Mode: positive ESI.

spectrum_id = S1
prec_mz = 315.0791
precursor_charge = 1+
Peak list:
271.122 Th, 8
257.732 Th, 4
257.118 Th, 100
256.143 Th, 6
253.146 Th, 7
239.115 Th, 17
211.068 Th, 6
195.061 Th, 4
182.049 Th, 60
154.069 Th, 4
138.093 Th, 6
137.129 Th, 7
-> The ion is C10H16N2NaO8+. A better scan would help confirm this. Some main peaks are unassigned, so the spectrum may be mixed. Elutes at 217 s.

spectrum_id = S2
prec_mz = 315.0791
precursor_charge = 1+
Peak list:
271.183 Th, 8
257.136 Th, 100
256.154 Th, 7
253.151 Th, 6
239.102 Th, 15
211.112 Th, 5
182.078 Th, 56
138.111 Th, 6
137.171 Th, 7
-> The ion is C10H16N2NaO8+. A better scan would help confirm this. Some main peaks are unassigned, so the spectrum may be mixed. Elutes at 218 s.

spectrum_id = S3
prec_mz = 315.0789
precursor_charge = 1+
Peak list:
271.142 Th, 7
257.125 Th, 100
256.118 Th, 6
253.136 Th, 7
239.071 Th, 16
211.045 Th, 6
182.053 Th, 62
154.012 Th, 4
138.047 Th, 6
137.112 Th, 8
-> Best ion formula, uncertain: C10H16N2NaO8+. A better scan would help confirm this. Some main peaks are unassigned, so the spectrum may be mixed. Elutes at 219 s.

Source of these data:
Organism: Homo sapiens
Instrument: LTQ Orbitrap Velos (Thermo Scientific)
Material: maternal plasma
Study: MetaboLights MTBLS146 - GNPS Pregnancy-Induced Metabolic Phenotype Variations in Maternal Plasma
